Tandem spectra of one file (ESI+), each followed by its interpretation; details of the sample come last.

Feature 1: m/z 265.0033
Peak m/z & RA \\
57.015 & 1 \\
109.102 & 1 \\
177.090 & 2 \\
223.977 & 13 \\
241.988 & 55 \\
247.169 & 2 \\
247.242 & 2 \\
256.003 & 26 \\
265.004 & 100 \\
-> Probably not a sample metabolite as such: iron adduct ion, FeC10H11NO4+. Confidence 0.57. tR 25.8 min.

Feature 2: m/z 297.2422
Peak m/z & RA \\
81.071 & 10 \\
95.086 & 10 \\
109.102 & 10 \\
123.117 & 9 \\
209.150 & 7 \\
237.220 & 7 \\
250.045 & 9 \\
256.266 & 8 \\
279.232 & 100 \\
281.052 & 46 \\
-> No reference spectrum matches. Formula: undetermined. Neutral losses: H2O to 279.232. Fragments with one fitting formula: 123.117 C9H15+, 109.102 C8H13+, 95.086 C7H11+. tR 25.8 min.

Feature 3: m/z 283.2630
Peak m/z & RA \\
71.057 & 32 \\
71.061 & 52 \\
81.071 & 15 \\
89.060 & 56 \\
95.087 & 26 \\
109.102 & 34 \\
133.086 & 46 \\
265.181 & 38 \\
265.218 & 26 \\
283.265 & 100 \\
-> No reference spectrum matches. Formula: undetermined. Fragments with one fitting formula: 109.102 C8H13+, 89.060 C4H9O2+, 81.071 C6H9+. Commonly read as 89.060 (polyethylene glycol unit), though other structures fit. tR 25.8 min.

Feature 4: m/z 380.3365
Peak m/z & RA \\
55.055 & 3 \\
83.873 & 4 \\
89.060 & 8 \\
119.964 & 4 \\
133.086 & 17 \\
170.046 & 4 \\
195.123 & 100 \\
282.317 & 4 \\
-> [M+NH4]+ of C20H42O5; a weak lead is 3,6,9,12-Tetraoxatetracosan-1-ol, CCCCCCCCCCCCOCCOCCOCCOCCO or something close to it. Class: Organooxygen compounds. Confidence 0.57. tR 25.9 min.
Candidates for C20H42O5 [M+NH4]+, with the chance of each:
0.23 3,6,9,12-Tetraoxatetracosan-1-ol, CCCCCCCCCCCCOCCOCCOCCOCCO
0.03 CC(C)CC(C)CC(CC(C)C)OCCOCCOCCOCCO
0.74 not listed
Peaks:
282.317 C19H40N+ loss of CH6O5
195.123 C8H19O5+

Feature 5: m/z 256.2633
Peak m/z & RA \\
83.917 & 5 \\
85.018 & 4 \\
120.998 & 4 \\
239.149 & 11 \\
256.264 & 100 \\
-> Tentative composition C16H34NO+. tR 26.0 min.

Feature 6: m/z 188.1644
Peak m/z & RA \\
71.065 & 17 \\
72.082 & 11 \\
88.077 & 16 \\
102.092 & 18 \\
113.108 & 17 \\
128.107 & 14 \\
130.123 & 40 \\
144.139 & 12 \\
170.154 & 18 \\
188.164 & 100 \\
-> Tentative composition C10H22NO2+. This spectrum alone may not be enough to confirm it. Confidence 0.71. tR 26.2 min.
Peaks:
188.164 precursor
170.154 C10H20NO+ loss of H2O
144.139 C8H18NO+ loss of C2H4O
130.123 C7H16NO+ loss of C3H6O
128.107 C7H14NO+ loss of C3H8O
102.092 C5H12NO+ loss of C5H10O
88.077 C4H10NO+
72.082 C4H10N+

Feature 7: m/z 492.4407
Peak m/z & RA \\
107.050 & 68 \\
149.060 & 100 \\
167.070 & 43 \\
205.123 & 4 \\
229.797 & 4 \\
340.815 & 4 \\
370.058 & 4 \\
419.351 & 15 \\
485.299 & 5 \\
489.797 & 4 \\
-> [M+NH4]+ of C31H54O3; a weak lead is octadecyl 3-(3-tert-butyl-4-hydroxyphenyl)propanoate, CCCCCCCCCCCCCCCCCCOC(=O)CCc1ccc(O)c(C(C)(C)C)c1 or something close to it. Class: Fatty Acyls. Confidence 0.52. tR 26.2 min.
Candidates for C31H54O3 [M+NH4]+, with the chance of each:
0.40 octadecyl 3-(3-tert-butyl-4-hydroxyphenyl)propanoate, CCCCCCCCCCCCCCCCCCOC(=O)CCc1ccc(O)c(C(C)(C)C)c1
0.04 tetradecyl 3-(3,5-ditert-butyl-4-hydroxyphenyl)propanoate, CCCCCCCCCCCCCCOC(=O)CCc1cc(C(C)(C)C)c(O)c(C(C)(C)C)c1
0.56 not listed
Peaks:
419.351 C27H47O3+ loss of C4H11N
167.070 C9H11O3+
149.060 C9H9O2+
107.050 C7H7O+

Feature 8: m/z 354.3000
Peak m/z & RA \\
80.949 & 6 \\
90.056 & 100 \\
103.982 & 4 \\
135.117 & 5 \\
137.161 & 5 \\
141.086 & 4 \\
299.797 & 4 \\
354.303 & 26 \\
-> Tentatively the lipid FA 18:1 amide of alanine (C21H39NO3, [M+H]+). Confidence 0.66. tR 26.2 min.
Peaks:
354.303 precursor
135.117 C10H15+
90.056 C3H8NO2+

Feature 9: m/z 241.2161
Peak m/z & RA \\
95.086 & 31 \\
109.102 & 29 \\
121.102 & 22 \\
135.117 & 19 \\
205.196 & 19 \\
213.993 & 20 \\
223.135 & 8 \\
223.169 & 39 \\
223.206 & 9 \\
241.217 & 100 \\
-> Likely formula C15H28O2 ([M+H]+, ion C15H29O2+). Confidence 0.96. tR 26.3 min.
Candidates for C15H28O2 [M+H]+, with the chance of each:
0.04 CC(C)(O)C1CCC2(C)CCCC(C)(O)C2C1
0.04 4-[2-(4-hydroxycyclohexyl)propan-2-yl]cyclohexan-1-ol, CC(C)(C1CCC(O)CC1)C1CCC(O)CC1
0.92 not listed
Peaks:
241.217 precursor
223.206 C15H27O+ loss of H2O
205.196 C15H25+ loss of 2 H2O
121.102 C9H13+
109.102 C8H13+
95.086 C7H11+

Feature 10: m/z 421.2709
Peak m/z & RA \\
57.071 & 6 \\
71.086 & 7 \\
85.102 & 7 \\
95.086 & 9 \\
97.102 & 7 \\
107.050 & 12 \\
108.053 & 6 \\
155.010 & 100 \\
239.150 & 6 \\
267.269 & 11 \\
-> Tentative composition C21H42O6P+. Confidence 0.74. tR 26.3 min.
Candidates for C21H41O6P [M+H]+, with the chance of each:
0.23 CPA(18:0/0:0), CCCCCCCCCCCCCCCCCC(=O)OCC1COP(=O)(O)O1
0.77 not listed
Peaks:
267.269 C18H35O+
155.010 C3H8O5P+
107.050 C7H7O+
97.102 C7H13+
95.086 C7H11+
85.102 C6H13+
71.086 C5H11+
57.071 C4H9+

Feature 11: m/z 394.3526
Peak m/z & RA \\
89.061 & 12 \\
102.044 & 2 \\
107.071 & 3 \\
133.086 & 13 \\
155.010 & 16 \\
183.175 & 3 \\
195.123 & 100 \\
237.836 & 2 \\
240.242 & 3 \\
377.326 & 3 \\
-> Likely formula C21H44O5 ([M+NH4]+, ion C21H48NO5+). Class: Organooxygen compounds. Confidence 0.90. tR 26.3 min.
Candidates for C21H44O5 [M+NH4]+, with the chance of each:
0.13 2-[2-[2-(2-tridecoxyethoxy)ethoxy]ethoxy]ethanol, CCCCCCCCCCCCCOCCOCCOCCOCCO
0.03 2-[2-[2-[2-(11-methyldodecoxy)ethoxy]ethoxy]ethoxy]ethanol, CC(C)CCCCCCCCCCOCCOCCOCCOCCO
0.84 not listed
Peaks:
195.123 C8H19O5+

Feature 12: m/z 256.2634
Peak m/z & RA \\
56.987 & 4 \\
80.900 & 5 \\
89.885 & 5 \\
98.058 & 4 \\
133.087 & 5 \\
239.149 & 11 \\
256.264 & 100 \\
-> Tentative composition C16H34NO+. tR 26.4 min.

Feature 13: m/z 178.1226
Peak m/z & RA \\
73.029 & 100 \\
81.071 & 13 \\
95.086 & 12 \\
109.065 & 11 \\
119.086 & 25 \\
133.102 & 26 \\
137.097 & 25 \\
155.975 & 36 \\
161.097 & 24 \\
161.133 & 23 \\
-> Tentative composition C11H16NO+. This spectrum alone may not be enough to confirm it. Much of the strong signal is not assigned to this ion. tR 26.4 min.

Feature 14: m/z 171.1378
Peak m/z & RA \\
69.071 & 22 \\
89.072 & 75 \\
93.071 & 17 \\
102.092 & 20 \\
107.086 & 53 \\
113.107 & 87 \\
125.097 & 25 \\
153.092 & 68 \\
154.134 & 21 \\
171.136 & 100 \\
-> Ion formula C10H19O2+; adduct and structure open. Possibly formed in the source. tR 26.5 min.

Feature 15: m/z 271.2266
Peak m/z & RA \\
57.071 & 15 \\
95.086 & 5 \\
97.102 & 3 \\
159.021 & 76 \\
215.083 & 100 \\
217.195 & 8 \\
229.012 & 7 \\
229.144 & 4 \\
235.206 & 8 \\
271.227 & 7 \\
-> Tentative composition C16H31O3+. This spectrum alone may not be enough to confirm it. Much of the strong signal is not assigned to this ion. tR 26.5 min.

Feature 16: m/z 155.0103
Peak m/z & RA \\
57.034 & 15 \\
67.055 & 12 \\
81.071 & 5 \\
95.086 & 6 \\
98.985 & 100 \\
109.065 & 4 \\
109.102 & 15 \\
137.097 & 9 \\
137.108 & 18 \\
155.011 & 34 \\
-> Tentative composition C3H8O5P+. This spectrum alone may not be enough to confirm it. Confidence 0.83. tR 26.5 min.
Candidates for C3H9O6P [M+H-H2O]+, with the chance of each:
0.28 Glycerol 3-phosphate, O=P(O)(O)OCC(O)CO
0.72 not listed
Peaks:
155.011 precursor
98.985 H4O4P+ loss of C3H4O
57.034 C3H5O+ loss of H3PO4

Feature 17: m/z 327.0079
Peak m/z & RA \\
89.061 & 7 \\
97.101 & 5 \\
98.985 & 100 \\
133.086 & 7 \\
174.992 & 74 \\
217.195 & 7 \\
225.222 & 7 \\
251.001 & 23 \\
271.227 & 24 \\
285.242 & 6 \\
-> Likely formula C9H18Cl3O4P ([M+H]+, ion C9H19Cl3O4P+). tR 26.5 min.

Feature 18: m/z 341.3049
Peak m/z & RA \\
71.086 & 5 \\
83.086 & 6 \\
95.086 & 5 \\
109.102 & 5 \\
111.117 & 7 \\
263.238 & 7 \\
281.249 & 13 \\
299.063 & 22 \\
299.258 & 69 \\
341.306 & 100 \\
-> Tentatively the lipid MG 18:0 (C21H42O4, [M+H-H2O]+). This spectrum alone may not be enough to confirm it. Confidence 0.51. tR 26.6 min.
Peaks:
341.306 precursor
299.258 C18H35O3+ loss of C3H6
263.238 C18H31O+ loss of C3H10O2
111.117 C8H15+
109.102 C8H13+
95.086 C7H11+
83.086 C6H11+
71.086 C5H11+

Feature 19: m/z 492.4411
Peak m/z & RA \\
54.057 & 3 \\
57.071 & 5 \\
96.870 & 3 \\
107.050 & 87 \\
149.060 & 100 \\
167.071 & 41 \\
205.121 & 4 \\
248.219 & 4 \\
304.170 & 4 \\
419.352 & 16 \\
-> [M+NH4]+ of C31H54O3; a weak lead is octadecyl 3-(3-tert-butyl-4-hydroxyphenyl)propanoate, CCCCCCCCCCCCCCCCCCOC(=O)CCc1ccc(O)c(C(C)(C)C)c1 or something close to it. Confidence 0.52. tR 26.6 min.
Candidates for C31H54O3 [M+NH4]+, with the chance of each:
0.40 octadecyl 3-(3-tert-butyl-4-hydroxyphenyl)propanoate, CCCCCCCCCCCCCCCCCCOC(=O)CCc1ccc(O)c(C(C)(C)C)c1
0.04 tetradecyl 3-(3,5-ditert-butyl-4-hydroxyphenyl)propanoate, CCCCCCCCCCCCCCOC(=O)CCc1cc(C(C)(C)C)c(O)c(C(C)(C)C)c1
0.56 not listed
Peaks:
419.352 C27H47O3+ loss of C4H11N
167.071 C9H11O3+
149.060 C9H9O2+
107.050 C7H7O+

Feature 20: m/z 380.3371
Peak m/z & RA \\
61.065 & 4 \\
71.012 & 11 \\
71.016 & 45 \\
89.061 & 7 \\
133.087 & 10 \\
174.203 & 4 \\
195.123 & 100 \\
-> [M+NH4]+ of C20H42O5; a weak lead is 3,6,9,12-Tetraoxatetracosan-1-ol, CCCCCCCCCCCCOCCOCCOCCOCCO or something close to it. Class: Organooxygen compounds. Confidence 0.51. tR 26.6 min.
Candidates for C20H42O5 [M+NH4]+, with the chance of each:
0.51 3,6,9,12-Tetraoxatetracosan-1-ol, CCCCCCCCCCCCOCCOCCOCCOCCO
0.49 not listed
Peaks:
195.123 C8H19O5+
61.065 C3H9O+

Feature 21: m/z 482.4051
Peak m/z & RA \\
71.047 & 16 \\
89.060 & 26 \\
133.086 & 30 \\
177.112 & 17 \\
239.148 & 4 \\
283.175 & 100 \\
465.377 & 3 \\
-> Likely formula C25H52O7 ([M+NH4]+, ion C25H56NO7+). Confidence 0.85. tR 26.6 min.
Candidates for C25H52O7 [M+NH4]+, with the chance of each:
0.15 CCCCCCCCCCCCCOCCOCCOCCOCCOCCOCCO
0.08 CCCCCCCCCCCC(C)OCCOCCOCCOCCOCCOCCO (in silico)
0.77 not listed
Peaks:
283.175 C12H27O7+

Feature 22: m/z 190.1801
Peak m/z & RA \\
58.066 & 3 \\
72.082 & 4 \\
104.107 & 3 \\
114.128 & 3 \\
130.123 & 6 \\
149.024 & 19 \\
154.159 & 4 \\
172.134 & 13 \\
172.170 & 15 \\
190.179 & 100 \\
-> Likely formula C10H23NO2 ([M+H]+, ion C10H24NO2+). tR 26.6 min.

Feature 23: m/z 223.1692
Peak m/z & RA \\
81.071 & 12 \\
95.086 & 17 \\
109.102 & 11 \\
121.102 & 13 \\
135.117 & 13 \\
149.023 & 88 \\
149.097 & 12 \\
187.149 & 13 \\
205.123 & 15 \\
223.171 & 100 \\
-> Ion formula C14H23O2+; adduct and structure open. tR 26.6 min.

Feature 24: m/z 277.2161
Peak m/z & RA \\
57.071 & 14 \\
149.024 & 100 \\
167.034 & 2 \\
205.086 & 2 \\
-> Tentative composition C18H29O2+. Much of the strong signal is not assigned to this ion. tR 26.7 min.

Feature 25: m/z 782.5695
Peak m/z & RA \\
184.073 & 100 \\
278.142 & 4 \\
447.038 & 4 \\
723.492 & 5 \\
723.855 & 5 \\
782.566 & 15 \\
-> Likely formula C44H80NO8P ([M+H]+, ion C44H81NO8P+). Class: Glycerophospholipids. Confidence 0.90. tR 26.8 min.

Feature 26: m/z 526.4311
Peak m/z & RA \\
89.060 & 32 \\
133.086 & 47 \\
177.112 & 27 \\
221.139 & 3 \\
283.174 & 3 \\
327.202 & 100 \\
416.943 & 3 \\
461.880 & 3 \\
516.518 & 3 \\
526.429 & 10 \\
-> Likely formula C27H56O8 ([M+NH4]+, ion C27H60NO8+). Class: Organooxygen compounds. Confidence 0.89. tR 26.8 min.
Peaks:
526.429 precursor
327.202 C14H31O8+

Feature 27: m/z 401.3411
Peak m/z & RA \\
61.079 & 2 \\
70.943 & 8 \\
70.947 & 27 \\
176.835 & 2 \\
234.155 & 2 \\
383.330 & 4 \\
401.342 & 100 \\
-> Likely formula C27H44O2 ([M+H]+, ion C27H45O2+). tR 27.1 min.

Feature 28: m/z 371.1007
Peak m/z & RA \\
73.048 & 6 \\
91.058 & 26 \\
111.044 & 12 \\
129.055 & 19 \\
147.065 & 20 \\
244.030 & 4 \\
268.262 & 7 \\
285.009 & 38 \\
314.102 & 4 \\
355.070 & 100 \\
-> Likely siloxane background ion. Confidence 0.95. tR 27.1 min.

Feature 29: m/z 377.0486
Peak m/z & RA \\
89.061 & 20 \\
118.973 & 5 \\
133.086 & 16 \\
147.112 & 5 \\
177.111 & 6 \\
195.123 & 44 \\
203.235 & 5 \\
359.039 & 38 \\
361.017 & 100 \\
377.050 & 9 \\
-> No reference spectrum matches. Formula: undetermined. Neutral losses: H2O to 359.039. Fragments with one fitting formula: 147.112 C6H15N2O2+, 133.086 C6H13O3+. Commonly read as 133.086 (polyethylene glycol unit), though other structures fit. tR 27.1 min.

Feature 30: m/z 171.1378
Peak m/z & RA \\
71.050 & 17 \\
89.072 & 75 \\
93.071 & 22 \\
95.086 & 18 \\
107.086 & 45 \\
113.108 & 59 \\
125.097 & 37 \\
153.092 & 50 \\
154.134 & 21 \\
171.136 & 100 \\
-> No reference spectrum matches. Formula: undetermined. Neutral losses: C2H6O to 125.097. Fragments with one fitting formula: 125.097 C8H13O+. tR 27.1 min.

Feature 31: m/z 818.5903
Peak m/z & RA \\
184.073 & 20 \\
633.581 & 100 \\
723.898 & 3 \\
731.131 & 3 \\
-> Likely formula C44H84NO10P ([M+H]+, ion C44H85NO10P+). Class: Glycerophospholipids. Confidence 0.88. tR 27.1 min.
Peaks:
633.581 C41H77O4+

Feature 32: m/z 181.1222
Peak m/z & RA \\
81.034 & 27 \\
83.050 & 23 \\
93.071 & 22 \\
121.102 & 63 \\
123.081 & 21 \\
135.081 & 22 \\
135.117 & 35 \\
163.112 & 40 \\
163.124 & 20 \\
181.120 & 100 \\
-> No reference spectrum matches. Ranked ion formulas (unconfirmed): C11H17O2+ (score 0.90, explains 56%). Under C11H17O2+: assigned ions: 163.112 C11H15O+, 135.117 C10H15+, 135.081 C9H11O+, 123.081 C8H11O+, 121.102 C9H13+, 93.071 C7H9+, 83.050 C5H7O+, 81.034 C5H5O+. Neutral losses: H2O to 163.112, CH2O2 to 135.117, C2H6O to 135.081, C2H4O2 to 121.102. tR 27.2 min.

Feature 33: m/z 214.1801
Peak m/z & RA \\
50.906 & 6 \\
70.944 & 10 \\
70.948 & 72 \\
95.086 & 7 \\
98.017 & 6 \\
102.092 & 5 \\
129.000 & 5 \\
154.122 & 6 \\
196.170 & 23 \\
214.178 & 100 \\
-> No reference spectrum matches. Formula: undetermined. Neutral losses: H2O to 196.170. Fragments with one fitting formula: 154.122 C9H16NO+, 102.092 C5H12NO+. tR 27.3 min.

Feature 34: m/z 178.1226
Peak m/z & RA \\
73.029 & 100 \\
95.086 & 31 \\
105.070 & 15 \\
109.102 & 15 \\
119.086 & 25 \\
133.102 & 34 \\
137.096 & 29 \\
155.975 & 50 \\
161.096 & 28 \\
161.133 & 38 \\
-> Tentative composition C11H16NO+. This spectrum alone may not be enough to confirm it. Much of the strong signal is not assigned to this ion. tR 27.4 min.

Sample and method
Sample origin: Mus musculus
Mass spectrometer: Q Exactive
Material: whole brain
Extract: chloroform lipid extract, 3x diluted
Genotype: wild type
Data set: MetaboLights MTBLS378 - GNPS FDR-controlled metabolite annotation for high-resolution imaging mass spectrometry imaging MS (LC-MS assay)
